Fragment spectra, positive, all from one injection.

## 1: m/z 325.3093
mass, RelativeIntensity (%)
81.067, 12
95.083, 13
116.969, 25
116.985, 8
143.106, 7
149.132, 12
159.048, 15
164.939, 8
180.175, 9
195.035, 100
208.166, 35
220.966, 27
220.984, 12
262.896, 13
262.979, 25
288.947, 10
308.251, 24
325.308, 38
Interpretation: Best ion formula, uncertain: C21H41O2+. A better scan would help confirm this. RT 4.2 min.

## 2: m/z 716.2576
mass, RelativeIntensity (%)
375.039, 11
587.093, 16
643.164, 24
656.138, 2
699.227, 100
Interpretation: Ranked ion formulas (unconfirmed): C28H46NO20+ 0.29. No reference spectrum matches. RT 3.9 min.

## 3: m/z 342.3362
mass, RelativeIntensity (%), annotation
71.087, 7, 
135.115, 6, 
139.111, 8, C9H15O+
163.148, 8, C12H19+
169.041, 7, 
171.139, 7, C10H19O2+
180.976, 6, 
185.153, 7, C11H21O2+
195.035, 13, 
213.187, 11, 
240.988, 7, 
241.216, 12, C15H29O2+
255.233, 7, C16H31O2+ (C5H13N lost)
269.246, 8, 
301.074, 12, 
307.300, 20, C21H39O+ (H2O + NH3 lost)
325.310, 100, C21H41O2+ (NH3 lost)
342.335, 32, C21H44NO2+ precursor
Interpretation: Best ion formula, uncertain: C21H44NO2+. Confidence 0.89. RT 4.2 min.

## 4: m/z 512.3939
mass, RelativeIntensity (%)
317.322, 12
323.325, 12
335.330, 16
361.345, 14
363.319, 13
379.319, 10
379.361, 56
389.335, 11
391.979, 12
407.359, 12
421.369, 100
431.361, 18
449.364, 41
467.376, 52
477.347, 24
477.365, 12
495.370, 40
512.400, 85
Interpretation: Precursor loses NH3 to 495.370, CH3NO to 467.376. No formula scored well. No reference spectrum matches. RT 4.0 min.

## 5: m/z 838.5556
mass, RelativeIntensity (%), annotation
184.073, 13, C5H15NO4P+
655.486, 2, C41H68O4P+
655.517, 1, 
700.449, 1, 
740.480, 1, 
778.392, 1, 
778.449, 1, 
779.487, 3, C43H72O10P+ (C3H9N lost)
779.529, 1, 
820.552, 12, C46H79NO9P+ (H2O lost)
838.557, 100, C46H81NO10P+ precursor
Interpretation: Ion C46H81NO10P+, likely [M+H]+ of C46H80NO10P; structure open. Class: Glycerophospholipids. Confidence 0.78. RT 4.0 min.

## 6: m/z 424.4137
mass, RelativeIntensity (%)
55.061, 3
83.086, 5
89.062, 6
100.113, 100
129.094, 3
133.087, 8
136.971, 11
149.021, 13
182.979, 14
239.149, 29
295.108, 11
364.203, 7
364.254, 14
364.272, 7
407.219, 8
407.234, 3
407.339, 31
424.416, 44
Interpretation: Small ions: 133.087 C6H13O3+, 100.113 C6H14N+. No formula scored well. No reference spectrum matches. RT 4.1 min.

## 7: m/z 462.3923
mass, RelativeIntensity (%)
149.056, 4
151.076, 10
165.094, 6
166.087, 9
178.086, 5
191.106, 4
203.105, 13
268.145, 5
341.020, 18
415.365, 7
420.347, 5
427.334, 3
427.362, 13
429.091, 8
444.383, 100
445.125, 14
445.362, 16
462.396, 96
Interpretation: Precursor loses H2O to 444.383. Ranked ion formulas (unconfirmed): C29H52NO3+ 0.90. Top candidate: [M+H]+ of C29H51NO3. Assuming C29H52NO3+: fragment formulas: 444.383 C29H50NO2+, 420.347 C26H46NO3+, 178.086 C10H12NO2+, 166.087 C9H12NO2+, 151.076 C9H11O2+. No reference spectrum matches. RT 4.2 min.

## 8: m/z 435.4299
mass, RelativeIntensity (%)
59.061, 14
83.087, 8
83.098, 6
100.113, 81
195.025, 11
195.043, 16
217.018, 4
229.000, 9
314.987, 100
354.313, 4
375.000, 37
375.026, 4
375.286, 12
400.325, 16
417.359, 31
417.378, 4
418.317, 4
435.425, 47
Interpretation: Best ion formula, uncertain: C28H55N2O+. A better scan would help confirm this. RT 4.0 min.

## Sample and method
Source: Homo sapiens
Clinical group: treatment-resistant depression
Material: blood plasma
Treatment: electroconvulsive therapy
Method: QTOF positive mode
Time: baseline before first ECT
Data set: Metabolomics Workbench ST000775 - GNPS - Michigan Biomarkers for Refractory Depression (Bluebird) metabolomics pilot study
